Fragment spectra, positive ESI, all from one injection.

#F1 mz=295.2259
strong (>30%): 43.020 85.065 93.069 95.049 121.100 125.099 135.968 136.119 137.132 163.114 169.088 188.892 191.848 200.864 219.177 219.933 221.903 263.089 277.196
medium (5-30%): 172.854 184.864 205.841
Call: The ion is C18H31O3+. Some main peaks are unassigned, so the spectrum may be mixed.

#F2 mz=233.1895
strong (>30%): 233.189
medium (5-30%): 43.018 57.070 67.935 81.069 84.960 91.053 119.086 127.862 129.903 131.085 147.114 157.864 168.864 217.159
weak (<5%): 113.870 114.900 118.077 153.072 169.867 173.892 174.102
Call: Ion formula probably C16H25O+.

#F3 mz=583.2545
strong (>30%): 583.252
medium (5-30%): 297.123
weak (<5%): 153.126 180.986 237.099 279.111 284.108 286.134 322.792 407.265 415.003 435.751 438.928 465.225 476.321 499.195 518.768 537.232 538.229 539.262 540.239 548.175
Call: Likely formula C33H34N4O6 ([M+H]+, ion C33H35N4O6+). (p = 0.81).
Annotated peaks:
- 153.126 C10H17O+
- 237.099 C12H15NO4+•
- 279.111 C17H15N2O2+
- 286.134 C19H16N3+
- 297.123 C17H17N2O3+
- 499.195 C28H27N4O5+ loss of C5H8O
- 538.229 C32H32N3O5+ loss of CH3NO
- 539.262 C32H35N4O4+ loss of CO2
- 583.252 C33H35N4O6+ (precursor)

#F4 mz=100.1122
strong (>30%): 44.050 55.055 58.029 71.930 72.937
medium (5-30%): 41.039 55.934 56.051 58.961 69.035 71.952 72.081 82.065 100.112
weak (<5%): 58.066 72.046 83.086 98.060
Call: Likely formula C6H13N ([M+H]+, ion C6H14N+).

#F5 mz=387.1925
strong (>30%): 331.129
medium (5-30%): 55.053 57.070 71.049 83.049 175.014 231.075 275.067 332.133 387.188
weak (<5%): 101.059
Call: Ion formula probably C21H27N2O5+. (p = 0.75).
Annotated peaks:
- 55.053 C4H7+
- 57.070 C4H9+
- 71.049 C4H7O+
- 83.049 C5H7O+
- 231.075 C12H11N2O3+
- 275.067 C13H11N2O5+
- 331.129 C17H19N2O5+ loss of C4H8
- 387.188 C21H27N2O5+ (precursor)

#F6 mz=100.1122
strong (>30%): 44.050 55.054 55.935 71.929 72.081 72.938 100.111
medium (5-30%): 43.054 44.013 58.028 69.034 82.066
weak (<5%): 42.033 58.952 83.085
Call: Likely formula C6H13N ([M+H]+, ion C6H14N+). (p = 0.96).
Annotated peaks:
- 43.054 C3H7+ loss of C3H7N
- 44.050 C2H6N+ loss of C4H8
- 55.054 C4H7+ loss of C2H7N
- 72.081 C4H10N+ loss of C2H4
- 83.085 C6H11+ loss of NH3
- 100.111 C6H14N+ (precursor)
Chance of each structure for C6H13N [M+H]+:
- 0.23 CC1CCCCN1
- 0.06 4-Methylpiperidine, CC1CCNCC1
- 0.05 Hexamethyleneimine, C1CCCNCC1
- 0.05 Cyclohexylamine, NC1CCCCC1
- 0.61 not listed

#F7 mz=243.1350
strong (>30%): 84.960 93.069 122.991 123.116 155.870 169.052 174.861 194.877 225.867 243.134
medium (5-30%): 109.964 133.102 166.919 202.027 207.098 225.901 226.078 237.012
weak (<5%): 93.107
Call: Fragments with one fitting formula: 123.116 C9H15+, 93.069 C7H9+. Formula: undetermined. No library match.

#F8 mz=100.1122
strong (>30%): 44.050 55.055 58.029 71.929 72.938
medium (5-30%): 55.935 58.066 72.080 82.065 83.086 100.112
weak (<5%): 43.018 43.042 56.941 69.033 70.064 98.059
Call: Likely formula C6H13N ([M+H]+, ion C6H14N+). Some main peaks are unassigned, so the spectrum may be mixed.

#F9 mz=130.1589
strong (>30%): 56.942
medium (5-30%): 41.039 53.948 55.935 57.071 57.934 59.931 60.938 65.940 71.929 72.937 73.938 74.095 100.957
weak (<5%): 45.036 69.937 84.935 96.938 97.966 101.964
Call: The ion is C8H20N+. May be an in-source fragment. Some main peaks are unassigned, so the spectrum may be mixed.

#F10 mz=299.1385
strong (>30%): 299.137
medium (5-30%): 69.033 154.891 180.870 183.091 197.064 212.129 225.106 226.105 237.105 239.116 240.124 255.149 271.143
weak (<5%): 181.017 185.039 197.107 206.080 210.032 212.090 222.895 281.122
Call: Likely formula C17H18N2O3 ([M+H]+, ion C17H19N2O3+). (p = 0.72).
Annotated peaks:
- 69.033 C4H5O+
- 183.091 C12H11N2+
- 197.107 C13H13N2+
- 206.080 C11H12NO3+ loss of C6H7N
- 212.129 C14H16N2+•
- 239.116 C15H15N2O+ loss of C2H4O2
- 240.124 C15H16N2O+•
- 255.149 C16H19N2O+ loss of CO2
- 271.143 C16H19N2O2+ loss of CO
- 299.137 C17H19N2O3+ (precursor)

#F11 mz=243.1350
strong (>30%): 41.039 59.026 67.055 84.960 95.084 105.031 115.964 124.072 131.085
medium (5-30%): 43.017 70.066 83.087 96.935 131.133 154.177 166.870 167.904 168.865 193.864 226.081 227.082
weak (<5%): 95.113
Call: Fragments with one fitting formula: 131.085 C10H11+, 43.017 C2H3O+, 41.039 C3H5+. Formula: undetermined. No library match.

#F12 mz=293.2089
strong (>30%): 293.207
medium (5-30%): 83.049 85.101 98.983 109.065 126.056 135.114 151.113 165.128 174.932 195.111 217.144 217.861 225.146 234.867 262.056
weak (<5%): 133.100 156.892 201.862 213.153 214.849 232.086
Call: Neutral losses: C5H8 to 225.146. Fragments with one fitting formula: 133.100 C10H13+, 85.101 C6H13+. Formula: undetermined. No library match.

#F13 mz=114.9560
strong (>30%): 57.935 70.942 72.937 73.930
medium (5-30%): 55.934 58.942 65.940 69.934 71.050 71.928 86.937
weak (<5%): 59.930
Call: Reads as inorganic or metal-containing ion. (p = 0.80).

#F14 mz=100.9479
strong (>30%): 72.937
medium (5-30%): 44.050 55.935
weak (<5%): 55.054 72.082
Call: Reads as inorganic or metal-containing ion. (p = 0.80).

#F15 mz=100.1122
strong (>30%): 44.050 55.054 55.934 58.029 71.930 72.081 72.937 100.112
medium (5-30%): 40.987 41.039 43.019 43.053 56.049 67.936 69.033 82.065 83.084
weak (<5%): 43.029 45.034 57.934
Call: Likely formula C6H13N ([M+H]+, ion C6H14N+). Some main peaks are unassigned, so the spectrum may be mixed.

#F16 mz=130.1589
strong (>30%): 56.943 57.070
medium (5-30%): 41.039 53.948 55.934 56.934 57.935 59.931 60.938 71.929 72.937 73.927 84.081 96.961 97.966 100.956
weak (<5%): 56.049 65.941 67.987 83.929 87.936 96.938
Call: The ion is C8H20N+. May be an in-source fragment. Some main peaks are unassigned, so the spectrum may be mixed.

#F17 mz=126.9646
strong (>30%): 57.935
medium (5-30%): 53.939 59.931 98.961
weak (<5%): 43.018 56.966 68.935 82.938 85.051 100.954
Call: Reads as inorganic or metal-containing ion. (p = 0.80).

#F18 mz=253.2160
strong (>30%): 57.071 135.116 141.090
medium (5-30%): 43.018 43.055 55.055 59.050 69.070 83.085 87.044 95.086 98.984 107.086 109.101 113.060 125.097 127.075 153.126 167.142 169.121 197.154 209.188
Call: Likely formula C16H28O2 ([M+H]+, ion C16H29O2+). (p = 0.78).
Annotated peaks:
- 43.018 C2H3O+
- 43.055 C3H7+
- 55.055 C4H7+
- 57.071 C4H9+
- 59.050 C3H7O+
- 69.070 C5H9+
- 83.085 C6H11+
- 87.044 C4H7O2+
- 95.086 C7H11+
- 107.086 C8H11+
- 109.101 C8H13+
- 127.075 C7H11O2+
- 135.116 C10H15+
- 141.090 C8H13O2+
- 153.126 C10H17O+
- 167.142 C11H19O+ loss of C5H10O
- 169.121 C10H17O2+ loss of C6H12
- 197.154 C12H21O2+ loss of C4H8

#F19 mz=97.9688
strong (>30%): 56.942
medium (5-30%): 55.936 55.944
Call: Reads as inorganic or metal-containing ion. (p = 0.80).

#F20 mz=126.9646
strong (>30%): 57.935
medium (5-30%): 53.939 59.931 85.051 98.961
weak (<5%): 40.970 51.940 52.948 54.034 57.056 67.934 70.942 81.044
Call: Reads as inorganic or metal-containing ion. (p = 0.80).

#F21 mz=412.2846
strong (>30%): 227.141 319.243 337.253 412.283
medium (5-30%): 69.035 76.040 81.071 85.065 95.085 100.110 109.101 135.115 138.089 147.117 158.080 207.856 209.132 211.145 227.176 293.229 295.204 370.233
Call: The ion is C26H38NO3+.

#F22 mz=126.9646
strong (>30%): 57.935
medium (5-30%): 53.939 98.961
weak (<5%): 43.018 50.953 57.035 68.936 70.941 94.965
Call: Reads as inorganic or metal-containing ion. (p = 0.80).

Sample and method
Organism: Homo sapiens
Instrument: 6545 Q-TOF LC/MS
Title: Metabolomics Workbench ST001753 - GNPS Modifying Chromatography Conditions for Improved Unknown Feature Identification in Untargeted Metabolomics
